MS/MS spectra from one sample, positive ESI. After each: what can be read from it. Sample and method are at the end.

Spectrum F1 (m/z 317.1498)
148.0755 [1.00] = C9H10NO+
194.0807 [0.69] = C10H12NO3+
166.0860 [0.56] = C9H12NO2+
134.0604 [0.26] = C8H8NO+
176.0697 [0.20] = C10H10NO2+
135.0675 [0.08]
136.0739 [0.08]
106.0653 [0.07] = C7H8N+
132.0823 [0.06]
149.0775 [0.06]
167.0873 [0.05]
195.0824 [0.05]
Call: C17H21N2O4+; most likely C17H20N2O4 as [M+H]+. No structure assigned. Elutes at 4.6 min.
Chance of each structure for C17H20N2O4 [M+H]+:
  0.13 Cc1c(C=O)[nH]c(Cc2[nH]c(C=O)c(C)c2CCC(=O)O)c1C (in silico)
  0.03 Cc1c(C=O)[nH]c(Cc2[nH]c(C=O)c(CCC(=O)O)c2C)c1C (in silico)
  0.84 not listed

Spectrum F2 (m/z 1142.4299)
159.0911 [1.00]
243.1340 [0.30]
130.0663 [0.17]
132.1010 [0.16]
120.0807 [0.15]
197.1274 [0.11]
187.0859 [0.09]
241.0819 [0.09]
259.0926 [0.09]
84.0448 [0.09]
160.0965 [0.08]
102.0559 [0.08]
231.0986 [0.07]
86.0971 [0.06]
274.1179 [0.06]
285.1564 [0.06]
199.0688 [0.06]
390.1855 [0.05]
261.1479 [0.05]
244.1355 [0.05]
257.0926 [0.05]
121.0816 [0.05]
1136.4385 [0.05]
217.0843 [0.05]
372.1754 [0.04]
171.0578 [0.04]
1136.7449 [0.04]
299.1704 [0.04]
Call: By mass alone: 120.0807 C8H10N+, 84.0448 C4H6NO+. Possible markers: 120.0807 (phenylalanine immonium). Elutes at 4.7 min.

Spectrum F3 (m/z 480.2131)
358.1515 [1.00] = C19H22N2O5+•
359.1591 [0.50] = C19H23N2O5+
299.1387 [0.24] = C17H19N2O3+
330.1554 [0.12]
331.1635 [0.12]
271.1429 [0.12]
360.1617 [0.10]
135.0682 [0.07]
329.1517 [0.07]
452.2233 [0.07]
480.2181 [0.06] = precursor
297.1223 [0.05]
Call: C26H30N3O6+; most likely C26H29N3O6 as [M+H]+. No structure assigned. Elutes at 4.7 min.

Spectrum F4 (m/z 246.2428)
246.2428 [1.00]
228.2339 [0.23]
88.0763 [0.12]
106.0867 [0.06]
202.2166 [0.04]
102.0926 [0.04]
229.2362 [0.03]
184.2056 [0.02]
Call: Ion formula C14H32NO2+; adduct and structure open. Elutes at 4.9 min.

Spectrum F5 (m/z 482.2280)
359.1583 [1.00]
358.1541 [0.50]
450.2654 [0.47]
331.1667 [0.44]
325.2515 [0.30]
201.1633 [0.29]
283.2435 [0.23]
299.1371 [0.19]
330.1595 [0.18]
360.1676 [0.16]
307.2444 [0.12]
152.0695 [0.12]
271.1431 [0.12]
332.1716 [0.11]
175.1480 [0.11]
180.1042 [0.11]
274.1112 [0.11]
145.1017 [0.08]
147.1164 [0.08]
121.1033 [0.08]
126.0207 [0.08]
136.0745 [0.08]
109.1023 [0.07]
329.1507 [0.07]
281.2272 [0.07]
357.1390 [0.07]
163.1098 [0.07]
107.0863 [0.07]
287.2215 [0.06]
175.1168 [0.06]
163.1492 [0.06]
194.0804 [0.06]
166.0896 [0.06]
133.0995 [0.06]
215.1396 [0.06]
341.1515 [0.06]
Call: By mass alone: 147.1164 C11H15+. Elutes at 5.1 min.

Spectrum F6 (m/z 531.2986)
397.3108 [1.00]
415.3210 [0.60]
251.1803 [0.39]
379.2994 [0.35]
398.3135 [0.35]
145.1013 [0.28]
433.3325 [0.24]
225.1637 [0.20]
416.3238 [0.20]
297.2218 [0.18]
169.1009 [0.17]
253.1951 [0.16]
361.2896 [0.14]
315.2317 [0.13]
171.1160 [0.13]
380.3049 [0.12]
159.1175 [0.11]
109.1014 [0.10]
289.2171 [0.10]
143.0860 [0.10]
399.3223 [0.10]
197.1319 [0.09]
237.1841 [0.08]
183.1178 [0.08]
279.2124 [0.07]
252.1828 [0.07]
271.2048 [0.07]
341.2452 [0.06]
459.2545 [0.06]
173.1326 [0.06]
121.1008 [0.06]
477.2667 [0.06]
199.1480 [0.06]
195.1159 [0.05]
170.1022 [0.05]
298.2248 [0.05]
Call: Ion formula C27H47O8S+; adduct and structure open. Elutes at 5.3 min.

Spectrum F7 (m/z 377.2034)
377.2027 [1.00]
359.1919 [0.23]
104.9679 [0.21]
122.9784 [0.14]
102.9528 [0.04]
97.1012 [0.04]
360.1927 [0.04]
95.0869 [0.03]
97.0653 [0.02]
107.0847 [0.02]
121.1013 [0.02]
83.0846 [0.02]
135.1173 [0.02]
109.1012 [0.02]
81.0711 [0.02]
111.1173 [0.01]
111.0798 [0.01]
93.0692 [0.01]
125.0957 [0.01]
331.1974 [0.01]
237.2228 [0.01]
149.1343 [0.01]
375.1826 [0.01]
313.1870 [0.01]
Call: Precursor loses H2O to 359.1919. By mass alone: 135.1173 C10H15+, 121.1013 C9H13+, 111.1173 C8H15+, 109.1012 C8H13+, 97.1012 C7H13+, 97.0653 C6H9O+. Elutes at 5.4 min.

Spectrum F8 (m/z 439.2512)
421.2409 [1.00] = C24H37O4S+
341.2840 [0.61] = C24H37O+
313.1457 [0.51]
147.1167 [0.41] = C11H15+
327.1627 [0.36] = C17H27O4S+
145.1005 [0.34] = C11H13+
159.1164 [0.33] = C12H15+
107.0854 [0.31] = C8H11+
173.1318 [0.31] = C13H17+
119.0861 [0.28] = C9H11+
133.1010 [0.27] = C10H13+
213.1628 [0.25]
342.2886 [0.24]
422.2454 [0.24]
439.2517 [0.24] = precursor
109.1009 [0.22] = C8H13+
105.0691 [0.21] = C8H9+
325.1455 [0.21]
215.1786 [0.21] = C16H23+
359.2945 [0.21] = C24H39O2+
233.1908 [0.21] = C16H25O+
311.1341 [0.20]
241.1928 [0.19]
131.0857 [0.19] = C10H11+
227.1801 [0.18] = C17H23+
95.0859 [0.18] = C7H11+
323.2754 [0.17]
241.0557 [0.17]
157.1008 [0.16] = C12H13+
315.1613 [0.16]
185.1312 [0.16]
199.1493 [0.15]
187.1482 [0.14] = C14H19+
143.0867 [0.13]
121.1022 [0.13] = C9H13+
79.0548 [0.13] = C6H7+
Call: C24H39O5S+; most likely C24H42O7S as [M+H-2H2O]+. No structure assigned. Elutes at 5.5 min.
Chance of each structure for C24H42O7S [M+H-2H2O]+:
  0.47 Petromyzonol sulfate, CC(CCCOS(=O)(=O)O)C1CCC2C3C(O)CC4CC(O)CCC4(C)C3CC(O)C12C
  0.03 CC(CCCO)C1CCC2C3C(O)CC4CC(OS(=O)(=O)O)CCC4(C)C3CC(O)C12C (in silico)
  0.50 not listed

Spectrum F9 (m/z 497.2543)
417.2971 [1.00] = C24H42NaO4+
418.3008 [0.32]
399.3237 [0.28]
253.1959 [0.21]
464.2831 [0.17]
381.3164 [0.16]
159.1165 [0.14] = C12H15+
208.0637 [0.13]
213.1659 [0.12]
399.2867 [0.12] = C24H40NaO3+
126.0213 [0.11]
184.0727 [0.10] = C9H12O4+•
161.1347 [0.10]
271.2058 [0.10] = C19H27O+
201.1618 [0.10]
400.3303 [0.10]
147.1175 [0.10] = C11H15+
418.3426 [0.09]
145.1001 [0.08]
185.1328 [0.08] = C14H17+
239.1764 [0.07]
109.1037 [0.07]
255.2117 [0.07] = C19H27+
323.2688 [0.07]
157.0994 [0.07]
281.2292 [0.07] = C18H33S+
435.3073 [0.07]
171.1190 [0.07]
227.1817 [0.06]
254.2038 [0.06]
149.1320 [0.06] = C11H17+
419.3020 [0.06]
299.2356 [0.06]
133.0998 [0.06]
131.0850 [0.05] = C10H11+
187.1479 [0.05] = C14H19+
Call: Tentatively Petromyzonol sulfate, CC(CCCOS(=O)(=O)O)C1CCC2C3C(O)CC4CC(O)CCC4(C)C3CC(O)C12C or a related isomer (C24H42O7S, [M+Na]+). Elutes at 5.5 min.
Chance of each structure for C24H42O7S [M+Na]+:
  0.40 Petromyzonol sulfate, CC(CCCOS(=O)(=O)O)C1CCC2C3C(O)CC4CC(O)CCC4(C)C3CC(O)C12C
  0.03 CC(CCC(O)OS(=O)(=O)O)C1CCC2C3C(O)CC4CCCCC4(C)C3CC(O)C12C
  0.57 not listed

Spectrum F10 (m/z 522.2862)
486.2662 [1.00]
148.0043 [0.92] = C2H7NNaO3S+
385.3102 [0.89]
386.3156 [0.34]
465.2679 [0.34] = C26H41O5S+
519.2390 [0.33]
520.2376 [0.26]
504.2717 [0.23]
487.2680 [0.22]
466.2724 [0.19]
142.9381 [0.13]
367.2966 [0.11] = C24H40NaO+
133.1015 [0.11] = C10H13+
147.1161 [0.11] = C11H15+
213.1616 [0.10]
255.2134 [0.09] = C16H31S+
135.1160 [0.09] = C10H15+
403.3208 [0.09]
185.1292 [0.09]
227.1799 [0.09] = C17H23+
149.1323 [0.07] = C11H17+
159.1168 [0.06] = C12H15+
126.0209 [0.06]
361.2560 [0.06] = C23H37OS+
173.1325 [0.05] = C13H17+
184.0745 [0.05]
175.1475 [0.05] = C13H19+
278.2206 [0.05]
Call: [M+Na]+ of C26H45NO6S; best candidate, uncertain: Taurodeoxycholic acid, CC(CCC(=O)NCCS(=O)(=O)O)C1CCC2C3CCC4CC(O)CCC4(C)C3CC(O)C12C. Elutes at 5.5 min.
Chance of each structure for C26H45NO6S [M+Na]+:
  0.58 Taurodeoxycholic acid, CC(CCC(=O)NCCS(=O)(=O)O)C1CCC2C3CCC4CC(O)CCC4(C)C3CC(O)C12C
  0.04 Taurochenodeoxycholic acid, CC(CCC(=O)NCCS(=O)(=O)O)C1CCC2C3C(O)CC4CC(O)CCC4(C)C3CCC12C
  0.38 not listed

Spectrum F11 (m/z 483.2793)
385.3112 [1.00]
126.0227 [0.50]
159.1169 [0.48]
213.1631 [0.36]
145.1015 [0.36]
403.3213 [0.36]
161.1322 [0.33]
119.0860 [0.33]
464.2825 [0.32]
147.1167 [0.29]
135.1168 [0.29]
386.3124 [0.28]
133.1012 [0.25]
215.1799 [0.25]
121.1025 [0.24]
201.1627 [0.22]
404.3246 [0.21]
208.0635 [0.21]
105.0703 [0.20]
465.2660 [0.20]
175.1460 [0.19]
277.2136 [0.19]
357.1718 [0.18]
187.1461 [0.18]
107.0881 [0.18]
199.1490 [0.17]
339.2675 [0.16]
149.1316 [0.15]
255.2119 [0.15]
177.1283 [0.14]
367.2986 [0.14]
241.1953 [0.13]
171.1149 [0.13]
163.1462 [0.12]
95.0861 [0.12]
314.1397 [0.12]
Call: By mass alone: 161.1322 C12H17+, 159.1169 C12H15+, 147.1167 C11H15+, 145.1015 C11H13+, 135.1168 C10H15+, 133.1012 C10H13+, 119.0860 C9H11+, 105.0703 C8H9+. Elutes at 5.5 min.

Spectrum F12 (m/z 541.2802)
461.3233 [1.00] = C26H46NaO5+
462.3272 [0.25]
443.3162 [0.18]
444.3190 [0.07]
Call: Likely CC(CCC(CCO)OS(=O)(=O)O)C1CCC2C3C(O)CC4CC(O)CCC4(C)C3CC(O)C12C or a close isomer (C26H46O8S, [M+Na]+). Elutes at 5.5 min.

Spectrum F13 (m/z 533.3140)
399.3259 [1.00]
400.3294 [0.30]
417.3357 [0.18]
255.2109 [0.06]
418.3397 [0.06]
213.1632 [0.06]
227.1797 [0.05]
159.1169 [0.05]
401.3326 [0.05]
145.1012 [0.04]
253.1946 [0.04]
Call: Ion formula C27H49O8S+; adduct and structure open. Elutes at 5.6 min.

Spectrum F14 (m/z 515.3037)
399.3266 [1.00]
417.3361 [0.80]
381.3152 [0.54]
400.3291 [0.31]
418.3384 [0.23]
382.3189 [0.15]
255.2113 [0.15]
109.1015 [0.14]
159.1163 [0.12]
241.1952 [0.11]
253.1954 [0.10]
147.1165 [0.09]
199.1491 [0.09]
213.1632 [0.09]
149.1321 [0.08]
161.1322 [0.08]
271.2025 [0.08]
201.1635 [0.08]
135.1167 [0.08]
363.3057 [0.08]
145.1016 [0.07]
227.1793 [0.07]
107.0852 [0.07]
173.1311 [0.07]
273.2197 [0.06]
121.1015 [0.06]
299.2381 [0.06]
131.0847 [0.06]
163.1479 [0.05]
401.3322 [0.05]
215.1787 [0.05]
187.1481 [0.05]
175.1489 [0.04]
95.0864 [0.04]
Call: C27H47O7S+; most likely C27H46O7S as [M+H]+. No structure assigned. Elutes at 5.8 min.

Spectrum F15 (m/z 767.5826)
357.2783 [1.00] = C24H37O2+
358.2834 [0.26]
339.2667 [0.10]
175.1472 [0.05] = C13H19+
195.1376 [0.05] = C12H19O2+
215.1802 [0.05] = C16H23+
275.2004 [0.05] = C18H27O2+
321.2578 [0.05] = C24H33+
Call: Tentatively CC(CCC(=O)OC1CCC2(C)C(CCC3C2CC(O)C2(C)C(C(C)CCC(=O)O)CCC32)C1)C1CCC2C3CCC4CC(O)CCC4(C)C3CC(O)C12C or a related isomer (C48H78O7, [M+H]+). Elutes at 5.8 min.
Chance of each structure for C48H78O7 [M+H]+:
  0.12 CC(CCC(=O)OC1CCC2(C)C(C1)CC(O)C1C2CCC2(C)C(C(C)CCC(=O)O)CCC12)C1CCC2C3C(O)CC4CC(O)CCC4(C)C3CCC12C
  0.08 CC(CCC(=O)OC1CCC2(C)C(CCC3C2CC(O)C2(C)C(C(C)CCC(=O)O)CCC32)C1)C1CCC2C3CCC4CC(O)CCC4(C)C3CC(O)C12C
  0.03 CC(CCC(=O)O)C1CCC2C3C(O)CC4CC(OC(=O)CCC(C)C5CCC6C7CCC8CC(O)CCC8(C)C7CC(O)C56C)CCC4(C)C3CCC12C
  0.03 CC(CCC(=O)OC1CCC2(C)C(C1)CC(O)C1C2CCC2(C)C(C(C)CCC(=O)O)CCC12)C1CCC2C3CC(O)C4CC(O)CCC4(C)C3CCC12C
  0.03 CC(CCC(=O)OC1CC2CC(O)CCC2(C)C2CCC3(C)C(C(C)CCC(=O)O)CCC3C12)C1CCC2C3C(O)CC4CC(O)CCC4(C)C3CCC12C
  0.71 not listed

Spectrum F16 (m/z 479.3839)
479.3832 [1.00] = precursor
116.0709 [0.35] = C5H10NO2+
158.0809 [0.28] = C7H12NO3+
420.3097 [0.25] = C25H42NO4+
421.3115 [0.10]
402.2979 [0.09]
437.2618 [0.07]
112.0753 [0.06] = C6H10NO+
147.1163 [0.05] = C11H15+
299.1362 [0.04]
95.0852 [0.04] = C7H11+
133.1013 [0.04] = C10H13+
121.0994 [0.04]
161.1306 [0.03]
93.0712 [0.03]
403.3054 [0.03]
119.0849 [0.03] = C9H11+
88.0759 [0.03] = C4H10NO+
462.1971 [0.03]
117.0731 [0.03]
175.1441 [0.03] = C8H19N2O2+
107.0855 [0.03] = C8H11+
145.0998 [0.03]
422.3232 [0.02]
159.0840 [0.02]
297.1247 [0.02]
91.0538 [0.02] = C7H7+
217.1552 [0.02] = C10H21N2O3+
114.0533 [0.02]
105.0694 [0.02] = C8H9+
438.2671 [0.02]
269.2299 [0.02]
450.2152 [0.02]
433.2393 [0.02]
189.1601 [0.02] = C9H21N2O2+
376.3247 [0.02]
Call: Tentative composition C28H51N2O4+. Elutes at 5.8 min.

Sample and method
Species: Kyphosus vaigiensis
Instrument: maXis
Preparation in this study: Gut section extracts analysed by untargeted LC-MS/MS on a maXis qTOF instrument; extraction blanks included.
Sample: setting: farmed; treatment: Gracilaria diet; material: gut (foregut or midgut)
Project: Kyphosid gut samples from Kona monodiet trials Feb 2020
Keywords: fish, seaweed, digestion, metabolomics
